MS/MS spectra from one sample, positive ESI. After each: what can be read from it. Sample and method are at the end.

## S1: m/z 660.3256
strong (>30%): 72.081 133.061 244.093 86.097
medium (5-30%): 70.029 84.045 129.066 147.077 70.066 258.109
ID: Low-mass fragments fit 147.077 C5H11N2O3+, 129.066 C5H9N2O2+, 86.097 C5H12N+, 84.045 C4H6NO+, 72.081 C4H10N+, 70.066 C4H8N+, 70.029 C3H4NO+. Observed at 3.5 min.

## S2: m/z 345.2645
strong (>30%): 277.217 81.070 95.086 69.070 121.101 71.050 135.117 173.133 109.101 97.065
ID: Low-mass fragments fit 135.117 C10H15+, 121.101 C9H13+, 109.101 C8H13+, 97.065 C6H9O+, 95.086 C7H11+, 81.070 C6H9+, 71.050 C4H7O+, 69.070 C5H9+. Observed at 10.0 min.

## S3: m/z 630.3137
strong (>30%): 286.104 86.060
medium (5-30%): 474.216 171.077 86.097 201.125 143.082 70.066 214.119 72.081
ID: Low-mass fragments fit 171.077 C7H11N2O3+, 143.082 C6H11N2O2+, 86.097 C5H12N+, 86.060 C4H8NO+, 72.081 C4H10N+, 70.066 C4H8N+. Observed at 3.7 min.

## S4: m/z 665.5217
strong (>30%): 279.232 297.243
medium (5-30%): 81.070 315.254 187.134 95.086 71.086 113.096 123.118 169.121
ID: Tentative composition C36H73O10+. A better scan would help confirm this. Observed at 10.0 min.
Peak assignments: 315.254: C18H35O4+ | 297.243: C18H33O3+ | 279.232: C18H31O2+ | 187.134: C10H19O3+ | 123.118: C9H15+ | 113.096: C7H13O+ | 95.086: C7H11+ | 81.070: C6H9+ | 71.086: C5H11+

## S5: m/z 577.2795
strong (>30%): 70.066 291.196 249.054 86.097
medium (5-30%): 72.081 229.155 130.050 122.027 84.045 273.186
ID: Low-mass fragments fit 130.050 C5H8NO3+, 86.097 C5H12N+, 84.045 C4H6NO+, 72.081 C4H10N+, 70.066 C4H8N+. Observed at 6.8 min.

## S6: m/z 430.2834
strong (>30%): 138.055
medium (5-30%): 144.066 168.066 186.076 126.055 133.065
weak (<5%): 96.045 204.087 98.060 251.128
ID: Low-mass fragments fit 168.066 C8H10NO3+, 144.066 C6H10NO3+, 138.055 C7H8NO2+, 126.055 C6H8NO2+. Observed at 11.8 min.

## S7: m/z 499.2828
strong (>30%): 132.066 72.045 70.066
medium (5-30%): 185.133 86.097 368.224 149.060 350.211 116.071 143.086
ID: Low-mass fragments fit 143.086 C11H11+, 132.066 C5H10NO3+, 116.071 C5H10NO2+, 86.097 C5H12N+, 72.045 C3H6NO+, 70.066 C4H8N+. Candidate ion formulas, none certain: C25H43N2O6S+ (score 0.08, explains 97%). Observed at 7.3 min.

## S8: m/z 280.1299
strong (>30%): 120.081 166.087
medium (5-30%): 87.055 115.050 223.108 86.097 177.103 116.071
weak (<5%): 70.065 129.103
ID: Likely Gly-Gly-Phe, NCC(=O)NCC(=O)NC(Cc1ccccc1)C(=O)O or a close isomer (C13H17N3O4, [M+H]+). Observed at 2.2 min.
Peak assignments: 223.108: C11H15N2O3+ (C2H3NO lost) | 177.103: C10H13N2O+ (C3H5NO3 lost) | 166.087: C9H12NO2+ (C4H6N2O2 lost) | 129.103: C6H13N2O+ (C7H5NO3 lost) | 120.081: C8H10N+ (C5H8N2O4 lost) | 116.071: C5H10NO2+ (C8H8N2O2 lost) | 115.050: C4H7N2O2+ (C9H11NO2 lost) | 87.055: C3H7N2O+ (C10H11NO3 lost) | 86.097: C5H12N+ (C8H6N2O4 lost) | 70.065: C4H8N+
Ranked candidates for C13H17N3O4 [M+H]+: Gly-Gly-Phe, NCC(=O)NCC(=O)NC(Cc1ccccc1)C(=O)O: 0.73 | something else: 0.27

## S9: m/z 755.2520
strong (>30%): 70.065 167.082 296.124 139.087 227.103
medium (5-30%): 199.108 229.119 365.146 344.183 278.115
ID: Tentative composition C27H44N6O17P+. Observed at 3.8 min.
Peak assignments: 296.124: C13H18N3O5+ | 167.082: C8H11N2O2+ | 139.087: C7H11N2O+ | 70.065: C4H8N+

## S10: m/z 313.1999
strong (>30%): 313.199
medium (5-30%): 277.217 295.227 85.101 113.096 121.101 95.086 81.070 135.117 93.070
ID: Low-mass fragments fit 135.117 C10H15+, 121.101 C9H13+, 113.096 C7H13O+, 95.086 C7H11+, 93.070 C7H9+, 85.101 C6H13+, 81.070 C6H9+. Observed at 8.5 min.

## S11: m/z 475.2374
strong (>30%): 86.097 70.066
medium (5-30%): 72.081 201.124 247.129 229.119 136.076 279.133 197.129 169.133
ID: Low-mass fragments fit 136.076 C8H10NO+, 86.097 C5H12N+, 72.081 C4H10N+, 70.066 C4H8N+. Observed at 4.4 min.

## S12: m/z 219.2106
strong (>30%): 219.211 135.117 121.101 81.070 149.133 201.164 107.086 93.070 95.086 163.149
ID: Tentative composition C16H27+. A better scan would help confirm this. Observed at 11.7 min.
Peak assignments: 219.211: precursor | 163.149: C12H19+ (C4H8 lost) | 149.133: C11H17+ (C5H10 lost) | 135.117: C10H15+ (C6H12 lost) | 121.101: C9H13+ (C7H14 lost) | 107.086: C8H11+ (C8H16 lost) | 95.086: C7H11+ (C9H16 lost) | 93.070: C7H9+ (C9H18 lost) | 81.070: C6H9+ (C10H18 lost)

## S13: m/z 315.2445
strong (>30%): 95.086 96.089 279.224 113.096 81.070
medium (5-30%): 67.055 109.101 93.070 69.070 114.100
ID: Neutral losses: 2 H2O to 279.224. Low-mass fragments fit 113.096 C7H13O+, 109.101 C8H13+, 95.086 C7H11+, 93.070 C7H9+, 81.070 C6H9+, 69.070 C5H9+, 67.055 C5H7+. Observed at 11.0 min.

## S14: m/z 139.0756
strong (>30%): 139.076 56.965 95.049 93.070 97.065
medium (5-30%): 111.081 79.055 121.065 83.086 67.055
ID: The ion is C8H11O2+. Observed at 8.2 min.
Peak assignments: 139.076: precursor | 121.065: C8H9O+ (H2O lost) | 111.081: C7H11O+ (CO lost) | 97.065: C6H9O+ (C2H2O lost) | 95.049: C6H7O+ (C2H4O lost) | 93.070: C7H9+ (CH2O2 lost) | 83.086: C6H11+ (C2O2 lost) | 79.055: C6H7+ (C2H4O2 lost) | 67.055: C5H7+ (C3H4O2 lost)

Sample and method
Source given for the study: 818|Bacteroides thetaiotaomicron
MS platform: Q Exactive
Method: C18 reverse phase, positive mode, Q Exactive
Treatment: Lettuce extract
Extract: C18 SPE, methanol-water (1:1)
Medium: PSB
Time: 72 h
Dataset: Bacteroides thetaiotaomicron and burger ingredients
